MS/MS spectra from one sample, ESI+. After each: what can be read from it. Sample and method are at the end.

{"id": "S1", "parentMz": 309.2269, "charge": "1+", "mz": [57.0331, 59.0487, 99.0796, 117.0905, 175.1324, 203.1069, 217.1216, 245.1164, 263.1294, 274.1324, 291.1258, 291.1588], "y": [7, 100, 5, 70, 9, 4, 4, 7, 7, 6, 7, 13], "label": ["C3H5O+", "C3H7O+", "C6H11O+", "C6H13O2+", "C9H19O3+", "", "", "", "", "", "", ""]}
Likely formula C15H32O6 ([M+H]+, ion C15H33O6+). This scan alone may not settle the call. RT 5.0 min.
Ranked candidates for C15H32O6 [M+H]+: PPG (5), CC(O)COC(C)COC(C)COC(C)COC(C)CO (0.30); CC(O)COC(C)COCC(C)OCC(C)OCC(C)O (0.19); CC(O)COCC(C)OC(C)COCC(C)OC(C)CO (0.04); other (0.47)

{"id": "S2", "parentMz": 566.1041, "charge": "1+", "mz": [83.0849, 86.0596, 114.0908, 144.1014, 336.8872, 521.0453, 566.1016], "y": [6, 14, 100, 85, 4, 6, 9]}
Fragments with one fitting formula: 144.1014 C7H14NO2+, 114.0908 C6H12NO+, 86.0596 C4H8NO+, 83.0849 C6H11+. Ranked ion formulas (unconfirmed): C26H20N3O12+, score 0.08. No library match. RT 5.5 min.

{"id": "S3", "parentMz": 508.3262, "charge": "1+", "mz": [110.0960, 434.3252, 435.3287, 472.3044, 490.3150, 491.3182, 508.3255], "y": [13, 16, 5, 11, 81, 27, 100], "label": ["C7H12N+", "C26H44NO4+ (C2H2O3 lost)", "", "C28H42NO5+ (2 H2O lost)", "C28H44NO6+ (H2O lost)", "", "C28H46NO7+ precursor"]}
Likely formula C28H45NO7 ([M+H]+, ion C28H46NO7+). RT 5.5 min.

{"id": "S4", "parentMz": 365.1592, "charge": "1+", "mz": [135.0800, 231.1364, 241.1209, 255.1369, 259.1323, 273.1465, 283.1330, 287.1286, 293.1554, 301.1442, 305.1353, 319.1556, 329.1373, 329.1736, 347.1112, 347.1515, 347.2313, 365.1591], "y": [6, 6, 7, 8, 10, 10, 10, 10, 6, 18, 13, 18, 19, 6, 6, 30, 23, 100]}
Composition C19H25O7+; not identified further. This scan alone may not settle the call. RT 4.8 min.

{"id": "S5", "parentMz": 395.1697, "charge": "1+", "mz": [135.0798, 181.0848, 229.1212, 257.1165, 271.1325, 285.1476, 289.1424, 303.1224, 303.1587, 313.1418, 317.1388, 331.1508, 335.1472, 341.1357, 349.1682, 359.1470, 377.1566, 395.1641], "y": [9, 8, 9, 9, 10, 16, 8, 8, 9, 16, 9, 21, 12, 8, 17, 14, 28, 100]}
Mass differences fit 2 H2O to 359.1470, C2H4O2 to 335.1472. Fragments with one fitting formula: 135.0798 C9H11O+. No formula scored well. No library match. RT 5.1 min.

{"id": "S6", "parentMz": 365.1588, "charge": "1+", "mz": [213.1475, 214.1510, 215.1050, 241.1221, 245.1158, 259.1310, 273.1467, 283.1324, 287.1250, 301.1425, 305.1397, 319.1533, 329.1373, 333.1460, 347.1495, 347.1915, 347.2281, 365.1578], "y": [9, 9, 7, 8, 7, 8, 9, 9, 8, 22, 11, 19, 16, 7, 29, 7, 14, 100], "label": ["C12H21O3+", "", "C14H15O2+", "C16H17O2+", "C15H17O3+", "C16H19O3+", "C17H21O3+ (C2H4O4 lost)", "C18H19O3+ (CH6O4 lost)", "", "C18H21O4+ (CH2O2 + H2O lost)", "", "C18H23O5+ (CH2O2 lost)", "C19H21O5+ (2 H2O lost)", "", "", "", "", "C19H25O7+ precursor"]}
Likely formula C19H24O7 ([M+H]+, ion C19H25O7+). RT 4.8 min.

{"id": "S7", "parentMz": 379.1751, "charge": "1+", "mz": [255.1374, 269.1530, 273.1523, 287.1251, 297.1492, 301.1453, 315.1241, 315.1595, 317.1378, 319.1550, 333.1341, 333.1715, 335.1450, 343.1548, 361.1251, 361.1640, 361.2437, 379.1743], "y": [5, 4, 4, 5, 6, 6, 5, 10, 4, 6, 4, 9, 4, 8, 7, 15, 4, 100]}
Composition C20H27O7+; not identified further. This scan alone may not settle the call. RT 5.1 min.

{"id": "S8", "parentMz": 379.1749, "charge": "1+", "mz": [156.9447, 229.1227, 241.1214, 255.1368, 269.1517, 273.1445, 287.1624, 297.1470, 301.1442, 315.1220, 315.1581, 319.1564, 333.1330, 333.1702, 343.1534, 361.1255, 361.1647, 379.1718], "y": [7, 6, 6, 8, 7, 8, 8, 12, 8, 8, 19, 9, 10, 16, 17, 12, 29, 100], "label": ["", "", "C16H17O2+", "C17H19O2+", "C18H21O2+", "", "C18H23O3+ (C2H4O4 lost)", "C19H21O3+ (CH6O4 lost)", "", "C18H19O5+ (C2H8O2 lost)", "C19H23O4+ (CH2O2 + H2O lost)", "", "C18H21O6+ (C2H6O lost)", "", "C20H23O5+ (2 H2O lost)", "", "", "C20H27O7+ precursor"]}
Likely formula C20H26O7 ([M+H]+, ion C20H27O7+). RT 5.1 min.

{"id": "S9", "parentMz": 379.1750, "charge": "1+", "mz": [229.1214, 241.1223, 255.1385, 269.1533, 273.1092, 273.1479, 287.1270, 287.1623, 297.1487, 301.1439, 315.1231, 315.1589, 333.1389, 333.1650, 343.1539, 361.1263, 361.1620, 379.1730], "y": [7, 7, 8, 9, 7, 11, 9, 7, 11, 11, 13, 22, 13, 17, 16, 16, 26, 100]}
Likely formula C20H26O7 ([M+H]+, ion C20H27O7+). RT 4.9 min.

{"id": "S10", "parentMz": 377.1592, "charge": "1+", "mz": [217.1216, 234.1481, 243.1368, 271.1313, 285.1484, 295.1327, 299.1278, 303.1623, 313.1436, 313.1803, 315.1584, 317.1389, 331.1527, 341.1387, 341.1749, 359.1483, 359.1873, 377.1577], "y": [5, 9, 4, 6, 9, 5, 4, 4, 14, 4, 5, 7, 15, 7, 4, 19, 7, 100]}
Likely formula C20H24O7 ([M+H]+, ion C20H25O7+). RT 5.2 min.

{"id": "S11", "parentMz": 442.3371, "charge": "1+", "mz": [57.0334, 59.0487, 99.0797, 115.0750, 117.0904, 135.1014, 175.1321, 185.1163, 233.1735, 251.1847, 424.1755, 431.9963], "y": [4, 69, 4, 7, 100, 4, 30, 14, 8, 4, 4, 4], "label": ["C3H5O+", "C3H7O+", "C6H11O+", "C6H11O2+", "C6H13O2+", "C6H15O3+", "C9H19O3+", "C10H17O3+", "C12H25O4+", "C12H27O5+", "", ""]}
Likely PPG (7), CC(O)COC(C)COC(C)COC(C)COC(C)COC(C)COC(C)CO (C21H44O8, [M+NH4]+). Likely class: Organooxygen compounds. RT 6.5 min.
Ranked candidates for C21H44O8 [M+NH4]+: PPG (7), CC(O)COC(C)COC(C)COC(C)COC(C)COC(C)COC(C)CO (0.85); CC(O)COCC(C)OCC(C)OCC(C)OCC(C)OCC(C)OCC(C)O (0.03); other (0.12)

{"id": "S12", "parentMz": 514.3217, "charge": "1+", "mz": [89.0592, 133.0857, 215.1270, 259.1532, 303.1788, 347.2054], "y": [6, 7, 100, 20, 15, 5], "label": ["C4H9O2+", "C6H13O3+", "C11H19O4+", "C13H23O5+", "", ""]}
Likely formula C23H44O11 ([M+NH4]+, ion C23H48NO11+). RT 5.8 min.
Ranked candidates for C23H44O11 [M+NH4]+: O=C(O)CCCCCCCC(=O)OCCOCCOCCOCCOCCOCCOCCO (in silico) (0.15); O=C(CCCCCCCC(=O)OCCOCCOCCOCCO)OCCOCCOCCO (in silico) (0.07); other (0.78)

{"id": "S13", "parentMz": 611.3431, "charge": "1+", "mz": [150.0909, 168.1014, 275.1746, 293.1851], "y": [19, 100, 48, 75], "label": ["C9H12NO+", "C9H14NO2+", "C16H23N2O2+", "C16H25N2O3+"]}
Composition C33H47N4O7+; not identified further. Likely class: Tetrapyrroles and derivatives. This scan alone may not settle the call. RT 6.7 min.

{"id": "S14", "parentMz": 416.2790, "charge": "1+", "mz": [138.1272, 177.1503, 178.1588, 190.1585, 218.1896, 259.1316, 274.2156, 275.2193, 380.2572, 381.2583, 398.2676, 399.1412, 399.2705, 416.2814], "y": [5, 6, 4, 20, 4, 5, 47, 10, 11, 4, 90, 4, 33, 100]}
Mass differences fit H2O to 398.2676, 2 H2O to 380.2572. Fragments with one fitting formula: 138.1272 C9H16N+. No formula scored well. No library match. RT 4.7 min.

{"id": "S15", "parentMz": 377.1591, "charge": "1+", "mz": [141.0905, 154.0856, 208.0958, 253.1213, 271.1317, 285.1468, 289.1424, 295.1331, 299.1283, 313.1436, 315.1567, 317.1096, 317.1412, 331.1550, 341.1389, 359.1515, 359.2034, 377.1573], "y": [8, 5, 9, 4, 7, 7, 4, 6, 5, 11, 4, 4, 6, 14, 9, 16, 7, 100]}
Composition C20H25O7+; not identified further. This scan alone may not settle the call. RT 4.8 min.

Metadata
Source given for the study: environmental samples
Instrument: LTQ Orbitrap Elite
Sample metadata: latitude and longitude as deposited: 32.54 N, 117.13 W; method: LC-MS/MS positive mode, LTQ Orbitrap Elite; material: seawater or river water; setting: surf zone; site: Border Field; extract: PPL solid-phase extraction
Project: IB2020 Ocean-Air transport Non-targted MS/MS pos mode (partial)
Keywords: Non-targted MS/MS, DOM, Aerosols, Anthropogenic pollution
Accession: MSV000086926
